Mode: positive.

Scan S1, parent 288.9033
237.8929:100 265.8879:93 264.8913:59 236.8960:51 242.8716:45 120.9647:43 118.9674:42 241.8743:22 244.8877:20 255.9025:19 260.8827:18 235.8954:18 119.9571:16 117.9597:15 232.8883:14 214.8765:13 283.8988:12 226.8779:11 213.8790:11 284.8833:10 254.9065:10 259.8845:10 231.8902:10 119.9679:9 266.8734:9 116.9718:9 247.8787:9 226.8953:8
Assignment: Likely inorganic or metal-containing ion. Confidence 0.80. RT 11.9 min.

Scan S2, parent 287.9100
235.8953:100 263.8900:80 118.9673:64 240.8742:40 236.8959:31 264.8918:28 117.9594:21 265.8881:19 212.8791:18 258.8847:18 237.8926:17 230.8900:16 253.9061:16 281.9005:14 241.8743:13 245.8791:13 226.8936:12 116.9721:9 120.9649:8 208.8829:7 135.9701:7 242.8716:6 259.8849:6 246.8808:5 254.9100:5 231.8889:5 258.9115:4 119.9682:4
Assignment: Likely inorganic or metal-containing ion. Confidence 0.80. RT 11.9 min.

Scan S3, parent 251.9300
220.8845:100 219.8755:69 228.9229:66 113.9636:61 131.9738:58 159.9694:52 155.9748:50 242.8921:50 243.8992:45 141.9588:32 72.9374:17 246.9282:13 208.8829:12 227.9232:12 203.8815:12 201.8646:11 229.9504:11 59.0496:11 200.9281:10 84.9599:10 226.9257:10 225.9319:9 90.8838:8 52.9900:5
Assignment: Likely inorganic or metal-containing ion. Confidence 0.80. RT 12.2 min.

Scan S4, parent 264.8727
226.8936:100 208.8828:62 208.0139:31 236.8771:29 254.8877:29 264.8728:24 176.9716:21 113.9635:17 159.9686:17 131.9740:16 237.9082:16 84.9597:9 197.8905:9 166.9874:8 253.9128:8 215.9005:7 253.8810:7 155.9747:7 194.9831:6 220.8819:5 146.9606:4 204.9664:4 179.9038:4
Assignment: Likely inorganic or metal-containing ion. Confidence 0.80. RT 12.3 min.

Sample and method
Organism: Homo sapiens
Acquired on: Q Exactive
Preparation in this study: Saliva dried, resuspended in 80% methanol-20% water, diluted 5x, injected in 50% MeOH; C18 reverse-phase UHPLC, Thermo Q Exactive, positive ESI, data-dependent MS/MS.
Run details: time: waking; material: saliva; extract: 80% methanol
Data set: SEED - Saliva Dataset
Tags: saliva, human, SEED
Repository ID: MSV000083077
